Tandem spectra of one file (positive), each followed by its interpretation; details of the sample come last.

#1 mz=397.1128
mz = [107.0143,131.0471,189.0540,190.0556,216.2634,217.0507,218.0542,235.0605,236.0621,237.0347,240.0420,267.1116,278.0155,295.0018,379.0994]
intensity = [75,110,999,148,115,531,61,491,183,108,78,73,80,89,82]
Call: Precursor loses C6H10O5 to 235.0605, C6H12O6 to 217.0507. No confident formula. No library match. Elutes at 4.5 min.

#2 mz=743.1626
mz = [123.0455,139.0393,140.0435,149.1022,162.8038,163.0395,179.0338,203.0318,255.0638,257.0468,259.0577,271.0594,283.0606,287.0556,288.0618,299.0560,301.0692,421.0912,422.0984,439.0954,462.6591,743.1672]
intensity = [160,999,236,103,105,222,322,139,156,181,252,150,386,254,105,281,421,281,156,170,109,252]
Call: Ion formula probably C35H35O16S+. This scan alone may not settle the call. (p = 0.79). Elutes at 4.3 min.

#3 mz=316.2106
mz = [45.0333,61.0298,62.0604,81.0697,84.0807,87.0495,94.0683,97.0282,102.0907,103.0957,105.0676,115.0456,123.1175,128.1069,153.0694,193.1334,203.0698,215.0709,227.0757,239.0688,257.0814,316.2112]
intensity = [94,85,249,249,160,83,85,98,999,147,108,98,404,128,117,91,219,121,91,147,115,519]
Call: C16H30NO5+; most likely C16H29NO5 as [M+H]+. No structure assigned. (p = 0.70). Elutes at 4.4 min.
Candidates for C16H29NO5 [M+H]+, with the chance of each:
COC(=O)CCC(=O)OCCN1C(C)(C)CC(O)CC1(C)C: 0.15
none of these: 0.85

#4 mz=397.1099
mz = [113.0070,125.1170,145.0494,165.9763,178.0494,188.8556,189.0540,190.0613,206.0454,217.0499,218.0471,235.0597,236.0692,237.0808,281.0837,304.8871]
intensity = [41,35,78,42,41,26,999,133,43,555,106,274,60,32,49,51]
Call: No confident formula. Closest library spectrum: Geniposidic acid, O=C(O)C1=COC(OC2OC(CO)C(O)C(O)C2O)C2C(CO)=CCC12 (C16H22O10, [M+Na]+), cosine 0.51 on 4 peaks; too weak to name it. Elutes at 4.5 min.

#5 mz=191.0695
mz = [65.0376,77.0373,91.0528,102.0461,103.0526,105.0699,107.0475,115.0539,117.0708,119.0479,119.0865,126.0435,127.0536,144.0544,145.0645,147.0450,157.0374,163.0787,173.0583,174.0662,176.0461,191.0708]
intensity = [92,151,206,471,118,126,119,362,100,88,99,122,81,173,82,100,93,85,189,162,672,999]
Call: Precursor loses CH2O2 to 145.0645, CH2O2 + H2O to 127.0536, C2H2O3 to 117.0708, C3H2O3 to 105.0699. The ion is C11H11O3+. This scan alone may not settle the call. (p = 0.97). Elutes at 4.3 min.

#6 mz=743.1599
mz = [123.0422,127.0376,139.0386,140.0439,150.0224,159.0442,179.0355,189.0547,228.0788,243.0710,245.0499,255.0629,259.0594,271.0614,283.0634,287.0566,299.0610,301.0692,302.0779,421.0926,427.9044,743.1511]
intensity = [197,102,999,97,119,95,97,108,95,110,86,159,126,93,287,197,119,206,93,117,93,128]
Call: Ion formula probably C35H35O16S+. This scan alone may not settle the call. (p = 0.79). Elutes at 4.3 min.

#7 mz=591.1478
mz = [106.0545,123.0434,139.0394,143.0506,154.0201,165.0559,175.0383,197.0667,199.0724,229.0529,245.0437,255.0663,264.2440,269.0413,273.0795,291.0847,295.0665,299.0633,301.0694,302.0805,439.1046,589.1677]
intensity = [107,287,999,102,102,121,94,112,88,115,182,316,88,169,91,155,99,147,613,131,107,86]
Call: Ion formula probably C23H31N2O14S+. (p = 0.57). Elutes at 4.4 min.

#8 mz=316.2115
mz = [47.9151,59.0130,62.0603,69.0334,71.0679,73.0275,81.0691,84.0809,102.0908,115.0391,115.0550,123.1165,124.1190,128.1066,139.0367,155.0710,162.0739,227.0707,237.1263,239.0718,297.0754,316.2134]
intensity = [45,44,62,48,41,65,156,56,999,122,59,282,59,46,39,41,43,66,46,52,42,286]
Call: C16H30NO5+; most likely C16H29NO5 as [M+H]+. No structure assigned. This scan alone may not settle the call. (p = 0.76). Elutes at 4.4 min.
Candidates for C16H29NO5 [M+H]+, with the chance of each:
COC(=O)CCC(=O)OCCN1C(C)(C)CC(O)CC1(C)C: 0.24
none of these: 0.76

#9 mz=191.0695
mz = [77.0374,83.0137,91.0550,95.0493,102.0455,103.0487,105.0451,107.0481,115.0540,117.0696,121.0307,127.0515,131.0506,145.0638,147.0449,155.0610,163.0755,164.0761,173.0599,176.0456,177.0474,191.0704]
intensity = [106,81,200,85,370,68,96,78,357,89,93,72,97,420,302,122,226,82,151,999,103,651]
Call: Precursor loses H2O to 173.0599, CO to 163.0755, CH2O2 to 145.0638. The ion is C11H11O3+. This scan alone may not settle the call. (p = 0.97). Elutes at 4.4 min.

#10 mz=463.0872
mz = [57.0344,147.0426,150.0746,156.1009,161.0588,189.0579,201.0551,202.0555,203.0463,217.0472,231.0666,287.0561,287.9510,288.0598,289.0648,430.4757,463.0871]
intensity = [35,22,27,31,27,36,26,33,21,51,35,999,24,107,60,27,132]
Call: Precursor loses C6H8O6 to 287.0561. The ion is C21H19O12+. This scan alone may not settle the call. Elutes at 4.4 min.

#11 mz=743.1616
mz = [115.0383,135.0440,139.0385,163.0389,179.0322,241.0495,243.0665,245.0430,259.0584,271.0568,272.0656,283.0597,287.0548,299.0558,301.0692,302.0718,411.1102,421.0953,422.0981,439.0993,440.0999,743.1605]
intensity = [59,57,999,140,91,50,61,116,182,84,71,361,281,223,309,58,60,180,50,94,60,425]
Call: Ion formula probably C35H35O16S+. This scan alone may not settle the call. (p = 0.79). Elutes at 4.3 min.

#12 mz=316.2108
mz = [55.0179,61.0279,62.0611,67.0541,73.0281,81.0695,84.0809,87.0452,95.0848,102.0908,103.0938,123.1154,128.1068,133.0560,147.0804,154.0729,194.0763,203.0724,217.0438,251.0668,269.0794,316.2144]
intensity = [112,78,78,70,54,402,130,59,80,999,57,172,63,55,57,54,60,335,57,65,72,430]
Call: Ion formula probably C16H30NO5+. (p = 0.82). Elutes at 4.4 min.

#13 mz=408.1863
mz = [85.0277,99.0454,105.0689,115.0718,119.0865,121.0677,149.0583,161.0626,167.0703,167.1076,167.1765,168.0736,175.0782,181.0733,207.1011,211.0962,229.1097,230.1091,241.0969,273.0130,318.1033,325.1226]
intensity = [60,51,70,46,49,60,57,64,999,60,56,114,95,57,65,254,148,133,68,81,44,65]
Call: C17H30NO10+; most likely C17H26O10 as [M+NH4]+. No structure assigned. This scan alone may not settle the call. (p = 0.92). Elutes at 4.3 min.
Candidates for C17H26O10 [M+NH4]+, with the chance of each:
Todatriol glucoside, COc1cc(CC(O)COC2OC(CO)C(O)C(O)C2O)cc(O)c1OC: 0.17
COc1cc(CC(O)CO)cc(OC)c1OC1OC(CO)C(O)C(O)C1O: 0.13
none of these: 0.70

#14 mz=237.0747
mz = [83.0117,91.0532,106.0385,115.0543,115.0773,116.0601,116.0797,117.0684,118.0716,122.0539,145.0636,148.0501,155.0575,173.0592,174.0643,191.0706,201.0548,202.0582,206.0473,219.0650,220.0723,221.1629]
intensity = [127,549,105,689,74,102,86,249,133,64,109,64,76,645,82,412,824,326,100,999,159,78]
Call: Precursor loses H2O to 219.0650, 2 H2O to 201.0548, CH2O2 to 191.0706, CH2O2 + H2O to 173.0592. Ion formula probably C12H13O5+. This spectrum alone may not be enough to confirm it. (p = 0.57). Elutes at 4.2 min.

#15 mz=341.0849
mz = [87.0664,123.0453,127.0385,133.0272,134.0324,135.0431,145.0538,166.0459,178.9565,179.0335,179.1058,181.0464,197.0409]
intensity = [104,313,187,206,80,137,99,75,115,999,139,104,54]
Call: Precursor loses C6H10O5 to 179.0335. The ion is C15H17O9+. This scan alone may not settle the call. (p = 0.92). Elutes at 4.3 min.
Candidates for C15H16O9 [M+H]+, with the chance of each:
Esculin, O=c1ccc2cc(OC3OC(CO)C(O)C(O)C3O)c(O)cc2o1: 0.13
O=c1ccc2c(O)cc(OC3OC(CO)C(O)C(O)C3O)cc2o1: 0.07
Daphnin, O=c1ccc2ccc(OC3OC(CO)C(O)C(O)C3O)c(O)c2o1: 0.06
none of these: 0.74

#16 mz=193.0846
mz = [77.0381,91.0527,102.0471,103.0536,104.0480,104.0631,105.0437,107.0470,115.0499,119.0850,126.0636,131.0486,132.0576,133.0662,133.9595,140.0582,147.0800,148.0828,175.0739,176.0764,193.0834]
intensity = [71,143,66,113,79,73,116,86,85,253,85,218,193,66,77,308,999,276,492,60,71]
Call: Precursor loses H2O to 175.0739, CH2O2 to 147.0800, C2H2O3 to 119.0850. C11H13O3+; most likely C11H12O3 as [M+H]+. No structure assigned. This scan alone may not settle the call. (p = 0.74). Elutes at 4.2 min.

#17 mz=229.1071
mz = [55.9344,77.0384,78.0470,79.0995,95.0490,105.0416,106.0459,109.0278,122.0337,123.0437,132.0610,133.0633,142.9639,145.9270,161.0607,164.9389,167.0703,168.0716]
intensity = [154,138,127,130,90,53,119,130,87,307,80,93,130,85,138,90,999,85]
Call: C11H17O5+; most likely C11H16O5 as [M+H]+. No structure assigned. This scan alone may not settle the call. (p = 0.92). Elutes at 4.3 min.
Candidates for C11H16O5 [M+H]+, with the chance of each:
3-(4-hydroxy-3,5-dimethoxyphenyl)propane-1,2-diol, COc1cc(CC(O)CO)cc(OC)c1O: 0.44
none of these: 0.56

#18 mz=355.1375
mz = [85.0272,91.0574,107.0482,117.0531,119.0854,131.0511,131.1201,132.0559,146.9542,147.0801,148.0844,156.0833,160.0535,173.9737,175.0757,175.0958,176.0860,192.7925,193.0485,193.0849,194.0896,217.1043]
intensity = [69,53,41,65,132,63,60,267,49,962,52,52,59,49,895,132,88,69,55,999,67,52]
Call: Precursor loses C6H10O5 to 193.0849, C6H12O6 to 175.0757. Fragment formulas: 193.0849 C11H13O3+, 193.0485 C10H9O4+, 175.0958 C8H15O4+, 175.0757 C11H11O2+, 147.0801 C10H11O+, 119.0854 C9H11+. C17H23O8+; most likely C17H22O8 as [M+H]+. No structure assigned. (p = 0.81). Elutes at 4.2 min.
Candidates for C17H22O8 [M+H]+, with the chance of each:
CC1CC(=O)c2c(O)cccc2C1OC1OC(CO)C(O)C(O)C1O: 0.10
Cc1ccc(OC2OC(CO)C(O)C(O)C2O)c2c1CC(C)OC2=O (in silico): 0.03
none of these: 0.87

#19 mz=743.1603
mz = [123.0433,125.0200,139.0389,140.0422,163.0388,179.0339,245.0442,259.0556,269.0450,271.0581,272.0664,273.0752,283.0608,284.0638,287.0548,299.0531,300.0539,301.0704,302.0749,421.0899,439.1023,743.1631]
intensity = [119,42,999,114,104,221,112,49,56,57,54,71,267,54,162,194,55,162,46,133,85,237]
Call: Ion formula probably C35H35O16S+. This scan alone may not settle the call. (p = 0.74). Elutes at 4.3 min.

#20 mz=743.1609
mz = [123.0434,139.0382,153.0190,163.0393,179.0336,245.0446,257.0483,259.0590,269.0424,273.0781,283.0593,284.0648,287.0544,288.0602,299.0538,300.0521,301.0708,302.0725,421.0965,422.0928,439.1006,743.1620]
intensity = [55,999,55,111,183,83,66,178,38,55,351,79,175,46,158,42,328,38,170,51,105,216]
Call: Ion formula probably C35H35O16S+. This scan alone may not settle the call. (p = 0.78). Elutes at 4.3 min.

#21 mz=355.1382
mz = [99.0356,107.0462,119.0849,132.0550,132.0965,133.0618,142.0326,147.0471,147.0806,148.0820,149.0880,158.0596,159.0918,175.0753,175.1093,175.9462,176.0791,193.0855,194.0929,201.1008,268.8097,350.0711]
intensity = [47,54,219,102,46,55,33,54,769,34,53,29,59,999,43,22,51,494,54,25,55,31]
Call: Precursor loses C6H10O5 to 193.0855, C6H12O6 to 175.0753. By mass alone: 159.0918 C10H11N2+, 132.0550 C7H6N3+, 119.0849 C9H11+. No confident formula. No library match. Elutes at 4.2 min.

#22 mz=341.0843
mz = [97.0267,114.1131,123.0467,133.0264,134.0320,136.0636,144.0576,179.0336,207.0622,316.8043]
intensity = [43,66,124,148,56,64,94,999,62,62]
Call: Precursor loses C6H10O5 to 179.0336. Likely Esculin, O=c1ccc2cc(OC3OC(CO)C(O)C(O)C3O)c(O)cc2o1 or a close isomer (C15H16O9, [M+H]+). Likely class: Coumarins and derivatives. This scan alone may not settle the call. (p = 0.73). Elutes at 4.3 min.
Candidates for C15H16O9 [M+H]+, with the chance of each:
Esculin, O=c1ccc2cc(OC3OC(CO)C(O)C(O)C3O)c(O)cc2o1: 0.73
Daphnin, O=c1ccc2ccc(OC3OC(CO)C(O)C(O)C3O)c(O)c2o1: 0.03
none of these: 0.24

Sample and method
Acquired on: Bruker Daltonics maXis series
Sample: run type: pooled QC; method: concentrated injection, positive mode
Dataset: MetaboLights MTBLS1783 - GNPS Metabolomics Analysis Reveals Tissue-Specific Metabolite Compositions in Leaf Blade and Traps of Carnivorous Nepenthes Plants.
Tags: GNPS Metabolomics MetaboLights
Repository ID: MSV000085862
